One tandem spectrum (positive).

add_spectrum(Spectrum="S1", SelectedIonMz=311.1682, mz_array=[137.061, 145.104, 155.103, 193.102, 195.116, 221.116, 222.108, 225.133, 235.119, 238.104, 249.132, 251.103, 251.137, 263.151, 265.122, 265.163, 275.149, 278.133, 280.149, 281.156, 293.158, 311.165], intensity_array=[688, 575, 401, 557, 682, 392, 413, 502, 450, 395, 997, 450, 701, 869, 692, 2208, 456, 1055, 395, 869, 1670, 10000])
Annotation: Candidate ion formulas, none certain: C13H27O8+ 0.75; C17H27O3S+ 0.25. The first would be C13H26O8 as [M+H]+. If C13H27O8+: fragment formulas: 293.158 C13H25O7+, 281.156 C12H25O7+, 275.149 C13H23O6+, 265.163 C12H25O6+, 263.151 C12H23O6+, 249.132 C11H21O6+, 235.119 C10H19O6+, 225.133 C9H21O6+, 221.116 C13H17O3+, 137.061 C8H9O2+. Losses from the precursor: H2O to 293.158, CH2O to 281.156, 2 H2O to 275.149, CH2O2 to 265.163. Retention 14.4 min.

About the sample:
Mass spectrometer: Maxis II q-TOF
Preparation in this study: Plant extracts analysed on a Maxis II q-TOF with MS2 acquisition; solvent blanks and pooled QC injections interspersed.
Sample: run type: pooled QC
Study: Various plant parts
Tags: Euphorbia, LC-MS
Accession: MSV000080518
